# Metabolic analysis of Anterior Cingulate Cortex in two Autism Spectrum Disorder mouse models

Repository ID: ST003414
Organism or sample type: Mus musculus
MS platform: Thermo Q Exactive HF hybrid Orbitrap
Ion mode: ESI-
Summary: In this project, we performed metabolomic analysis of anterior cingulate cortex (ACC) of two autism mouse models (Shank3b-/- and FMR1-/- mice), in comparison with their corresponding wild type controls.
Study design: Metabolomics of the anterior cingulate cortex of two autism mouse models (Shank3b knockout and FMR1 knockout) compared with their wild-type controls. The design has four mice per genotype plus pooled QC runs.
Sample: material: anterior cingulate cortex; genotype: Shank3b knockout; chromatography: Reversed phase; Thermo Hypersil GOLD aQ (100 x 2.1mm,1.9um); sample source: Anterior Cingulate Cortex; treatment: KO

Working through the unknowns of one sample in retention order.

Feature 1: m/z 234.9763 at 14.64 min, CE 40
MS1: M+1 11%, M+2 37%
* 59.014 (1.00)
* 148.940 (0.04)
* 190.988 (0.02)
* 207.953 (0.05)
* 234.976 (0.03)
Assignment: Candidate ion formulas, none certain: C6H4ClN2O6- (score 0.23, explains 68%). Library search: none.

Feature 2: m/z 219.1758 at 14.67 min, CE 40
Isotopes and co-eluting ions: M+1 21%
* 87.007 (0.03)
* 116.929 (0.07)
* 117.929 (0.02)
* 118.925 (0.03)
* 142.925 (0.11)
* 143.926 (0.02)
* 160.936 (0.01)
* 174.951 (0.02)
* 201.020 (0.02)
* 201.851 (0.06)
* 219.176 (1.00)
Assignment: The ion is C15H23O-.

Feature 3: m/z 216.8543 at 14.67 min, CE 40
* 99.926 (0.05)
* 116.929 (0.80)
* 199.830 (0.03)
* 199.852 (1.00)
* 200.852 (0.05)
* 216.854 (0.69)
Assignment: Likely inorganic or metal-containing ion. Estimated probability 0.80.

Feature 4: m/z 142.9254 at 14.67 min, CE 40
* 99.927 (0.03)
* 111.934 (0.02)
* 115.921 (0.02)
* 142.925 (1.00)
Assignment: Ion formula probably C3BrN2-. A better scan would help confirm this.

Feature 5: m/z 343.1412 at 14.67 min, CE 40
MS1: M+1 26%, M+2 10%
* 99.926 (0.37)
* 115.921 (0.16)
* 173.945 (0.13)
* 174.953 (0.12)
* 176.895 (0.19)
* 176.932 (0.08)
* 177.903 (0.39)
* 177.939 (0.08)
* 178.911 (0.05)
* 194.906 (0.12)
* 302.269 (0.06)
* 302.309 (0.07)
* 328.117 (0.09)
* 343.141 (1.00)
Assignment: Likely metal adduct ion. Estimated probability 0.76.

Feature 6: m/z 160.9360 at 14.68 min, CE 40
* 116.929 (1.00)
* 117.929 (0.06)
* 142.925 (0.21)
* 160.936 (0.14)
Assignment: Likely inorganic or metal-containing ion. Estimated probability 0.80.

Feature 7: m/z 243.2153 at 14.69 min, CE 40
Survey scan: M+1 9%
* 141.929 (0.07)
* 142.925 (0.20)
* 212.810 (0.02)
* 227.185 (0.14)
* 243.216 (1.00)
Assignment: Ion formula probably C15H29O2-. The selected precursor is its M+2 isotope peak.

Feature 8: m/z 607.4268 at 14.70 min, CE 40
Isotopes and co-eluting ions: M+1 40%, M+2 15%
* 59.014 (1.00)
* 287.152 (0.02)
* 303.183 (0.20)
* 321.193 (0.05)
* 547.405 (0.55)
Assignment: Neutral losses: C2H4O2 to 547.405. No formula scored well. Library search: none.

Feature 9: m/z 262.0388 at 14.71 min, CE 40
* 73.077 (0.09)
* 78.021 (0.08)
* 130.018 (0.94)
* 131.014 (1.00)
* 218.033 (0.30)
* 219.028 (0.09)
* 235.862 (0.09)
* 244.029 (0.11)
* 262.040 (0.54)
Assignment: Likely metal adduct ion. Estimated probability 0.60.

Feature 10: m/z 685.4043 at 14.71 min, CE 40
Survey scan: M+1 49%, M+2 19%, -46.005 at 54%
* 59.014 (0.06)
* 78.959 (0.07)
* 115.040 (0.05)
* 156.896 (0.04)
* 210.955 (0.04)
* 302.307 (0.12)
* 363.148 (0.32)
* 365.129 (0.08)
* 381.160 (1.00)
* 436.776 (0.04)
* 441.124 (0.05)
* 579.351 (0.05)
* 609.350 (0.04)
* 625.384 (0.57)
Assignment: Neutral losses: C2H4O2 to 625.384. No formula scored well. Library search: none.

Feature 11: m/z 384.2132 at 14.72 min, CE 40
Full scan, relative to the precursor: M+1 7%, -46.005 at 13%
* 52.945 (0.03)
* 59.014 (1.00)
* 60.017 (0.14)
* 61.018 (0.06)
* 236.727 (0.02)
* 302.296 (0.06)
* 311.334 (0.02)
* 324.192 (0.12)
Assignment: Neutral losses: C2H4O2 to 324.192. No formula scored well. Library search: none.

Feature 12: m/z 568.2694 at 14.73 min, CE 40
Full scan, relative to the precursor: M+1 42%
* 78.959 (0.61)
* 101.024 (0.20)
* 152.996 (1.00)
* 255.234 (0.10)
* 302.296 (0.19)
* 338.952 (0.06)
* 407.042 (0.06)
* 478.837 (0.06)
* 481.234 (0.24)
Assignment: Likely the lipid LPS 22:6 (C28H44NO9P, [M-H]-). Estimated probability 0.84.
Assigned peaks: 255.234 C16H31O2-; 152.996 C3H6O5P-; 101.024 C4H5O3-; 78.959 O3P-

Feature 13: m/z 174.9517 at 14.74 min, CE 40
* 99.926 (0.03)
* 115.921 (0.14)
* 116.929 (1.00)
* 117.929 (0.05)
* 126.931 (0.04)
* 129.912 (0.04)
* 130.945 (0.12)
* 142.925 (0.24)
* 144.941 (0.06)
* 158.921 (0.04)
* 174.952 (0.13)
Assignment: Likely inorganic or metal-containing ion. Estimated probability 0.80.

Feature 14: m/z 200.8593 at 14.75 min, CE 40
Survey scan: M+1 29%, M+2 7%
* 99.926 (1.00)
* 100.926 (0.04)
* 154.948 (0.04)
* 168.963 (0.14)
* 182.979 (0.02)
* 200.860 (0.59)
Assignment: Likely inorganic or metal-containing ion. Estimated probability 0.80.

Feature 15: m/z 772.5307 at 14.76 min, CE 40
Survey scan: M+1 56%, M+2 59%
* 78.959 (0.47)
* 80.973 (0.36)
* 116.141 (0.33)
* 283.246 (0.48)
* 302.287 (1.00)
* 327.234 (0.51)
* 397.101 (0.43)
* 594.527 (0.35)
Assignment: Tentatively the lipid PE O-40:8 (C45H76NO7P, [M-H]-). Estimated probability 0.60.
Assigned peaks: 594.527 C40H68NO2-; 327.234 C22H31O2-; 302.287 C21H36N-; 78.959 O3P-

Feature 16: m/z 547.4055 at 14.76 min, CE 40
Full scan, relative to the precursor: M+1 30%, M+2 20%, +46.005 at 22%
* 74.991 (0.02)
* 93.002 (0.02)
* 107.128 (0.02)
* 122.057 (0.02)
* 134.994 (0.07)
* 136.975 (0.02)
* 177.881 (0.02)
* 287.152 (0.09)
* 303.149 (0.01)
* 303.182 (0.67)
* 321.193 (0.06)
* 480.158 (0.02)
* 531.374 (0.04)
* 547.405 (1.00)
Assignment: Candidate ion formulas, none certain: C30H59O6S- (score 0.53, explains 53%). Top candidate: [M-H]- of C30H60O6S. Under C30H59O6S-: assigned ions: 531.374 C29H55O6S-, 303.182 C15H27O6-, 134.994 C3H3O6-. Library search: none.

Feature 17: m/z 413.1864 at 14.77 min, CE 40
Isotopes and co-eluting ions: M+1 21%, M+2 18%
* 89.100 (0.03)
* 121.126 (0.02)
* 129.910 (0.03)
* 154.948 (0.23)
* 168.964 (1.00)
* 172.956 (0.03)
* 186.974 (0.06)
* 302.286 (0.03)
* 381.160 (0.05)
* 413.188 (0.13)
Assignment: Candidate ion formulas, none certain: C17H33O9S- (score 0.17, explains 50%). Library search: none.

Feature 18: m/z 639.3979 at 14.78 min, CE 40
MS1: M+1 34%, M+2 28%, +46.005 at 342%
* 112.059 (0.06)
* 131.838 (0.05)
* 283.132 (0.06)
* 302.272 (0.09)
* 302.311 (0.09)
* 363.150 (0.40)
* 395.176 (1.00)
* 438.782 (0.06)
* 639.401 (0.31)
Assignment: Candidate ion formulas, none certain: C35H61O6P2- (score 0.20, explains 69%). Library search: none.

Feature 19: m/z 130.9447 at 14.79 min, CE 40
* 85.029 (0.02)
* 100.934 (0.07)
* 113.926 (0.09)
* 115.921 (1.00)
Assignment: Likely inorganic or metal-containing ion. Estimated probability 0.80.

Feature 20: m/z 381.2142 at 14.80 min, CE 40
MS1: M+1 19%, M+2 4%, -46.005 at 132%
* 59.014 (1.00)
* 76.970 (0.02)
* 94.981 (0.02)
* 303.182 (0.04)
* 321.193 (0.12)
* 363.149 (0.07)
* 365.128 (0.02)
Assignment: Ion formula probably C17H33O9-. A better scan would help confirm this. Estimated probability 0.76.
Assigned peaks: 321.193 C15H29O7- loss of C2H4O2; 59.014 C2H3O2-

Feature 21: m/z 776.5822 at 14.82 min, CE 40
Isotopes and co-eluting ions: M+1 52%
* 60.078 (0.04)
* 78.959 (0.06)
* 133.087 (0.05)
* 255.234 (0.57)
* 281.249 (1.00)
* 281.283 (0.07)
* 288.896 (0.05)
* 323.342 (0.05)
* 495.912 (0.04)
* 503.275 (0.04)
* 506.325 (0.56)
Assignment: Ion formula probably C42H83NO9P-. Estimated probability 0.81.
Assigned peaks: 281.249 C18H33O2-; 255.234 C16H31O2-; 78.959 O3P-

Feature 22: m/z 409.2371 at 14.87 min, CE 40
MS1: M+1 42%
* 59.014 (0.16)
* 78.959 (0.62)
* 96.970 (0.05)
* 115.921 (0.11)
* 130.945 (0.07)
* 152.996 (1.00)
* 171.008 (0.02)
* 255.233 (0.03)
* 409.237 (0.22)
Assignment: Likely the lipid LPA 16:0 (C19H39O7P, [M-H]-). Estimated probability 0.83.
Assigned peaks: 409.237 precursor; 152.996 C3H6O5P-; 96.970 H2O4P-; 78.959 O3P-; 59.014 C2H3O2-

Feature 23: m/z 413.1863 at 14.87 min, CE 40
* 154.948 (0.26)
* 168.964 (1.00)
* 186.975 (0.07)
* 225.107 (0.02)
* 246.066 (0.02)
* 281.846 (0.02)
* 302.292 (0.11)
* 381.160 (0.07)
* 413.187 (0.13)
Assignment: Candidate ion formulas, none certain: C17H33O9S- (score 0.09, explains 45%). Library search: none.

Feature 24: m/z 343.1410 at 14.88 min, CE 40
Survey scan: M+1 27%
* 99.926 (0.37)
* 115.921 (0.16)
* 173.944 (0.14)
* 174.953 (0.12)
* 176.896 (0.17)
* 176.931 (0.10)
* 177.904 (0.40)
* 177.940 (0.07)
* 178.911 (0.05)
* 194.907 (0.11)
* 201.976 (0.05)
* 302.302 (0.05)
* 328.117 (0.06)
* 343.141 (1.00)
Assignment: Likely metal adduct ion. Estimated probability 0.76.

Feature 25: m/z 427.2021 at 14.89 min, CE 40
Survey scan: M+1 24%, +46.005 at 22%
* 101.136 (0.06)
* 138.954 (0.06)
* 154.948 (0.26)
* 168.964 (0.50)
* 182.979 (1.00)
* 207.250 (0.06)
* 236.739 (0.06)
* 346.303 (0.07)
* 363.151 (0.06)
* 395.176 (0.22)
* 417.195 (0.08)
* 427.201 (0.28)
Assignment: Neutral losses: CH4O to 395.176. Candidate ion formulas, none certain: C18H35O9S- (score 0.10, explains 54%). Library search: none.

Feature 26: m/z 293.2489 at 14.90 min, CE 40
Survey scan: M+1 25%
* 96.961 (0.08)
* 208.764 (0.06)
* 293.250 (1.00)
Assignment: Ion formula probably C19H33O2-. A better scan would help confirm this.

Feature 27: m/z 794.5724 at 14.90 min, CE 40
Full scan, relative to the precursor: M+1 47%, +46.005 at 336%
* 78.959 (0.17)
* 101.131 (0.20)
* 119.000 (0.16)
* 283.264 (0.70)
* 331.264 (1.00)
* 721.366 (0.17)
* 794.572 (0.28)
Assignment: Tentatively the lipid PE 40:4 (C45H82NO8P, [M-H]-). Estimated probability 0.50.
Assigned peaks: 794.572 precursor; 331.264 C22H35O2-; 283.264 C18H35O2-; 78.959 O3P-

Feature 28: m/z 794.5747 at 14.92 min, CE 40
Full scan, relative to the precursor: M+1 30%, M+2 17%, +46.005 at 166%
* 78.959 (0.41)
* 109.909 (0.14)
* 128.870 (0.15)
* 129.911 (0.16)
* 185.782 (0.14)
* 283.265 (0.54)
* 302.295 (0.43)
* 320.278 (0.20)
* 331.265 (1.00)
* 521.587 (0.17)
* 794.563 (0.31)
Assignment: Ion C45H81NO8P-, likely [M-H]- of C45H82NO8P; structure open. Class: Glycerophospholipids. A better scan would help confirm this. Estimated probability 0.93.
Assigned peaks: 331.265 C22H35O2-; 283.265 C18H35O2-; 78.959 O3P-

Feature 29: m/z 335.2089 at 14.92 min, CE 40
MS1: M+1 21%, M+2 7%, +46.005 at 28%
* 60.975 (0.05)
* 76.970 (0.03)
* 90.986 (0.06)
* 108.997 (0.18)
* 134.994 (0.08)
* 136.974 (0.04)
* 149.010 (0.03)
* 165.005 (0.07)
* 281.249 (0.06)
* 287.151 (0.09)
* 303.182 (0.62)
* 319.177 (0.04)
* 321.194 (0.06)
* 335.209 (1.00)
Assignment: Ion formula probably C16H31O7-. Another ion of the same compound would help confirm this. Estimated probability 0.66.
Assigned peaks: 321.194 C15H29O7- loss of CH2; 319.177 C15H27O7- loss of CH4; 303.182 C15H27O6- loss of CH4O; 287.151 C14H23O6- loss of C2H8O; 165.005 C4H5O7-; 149.010 C4H5O6-; 136.974 C2HO7-; 134.994 C3H3O6-
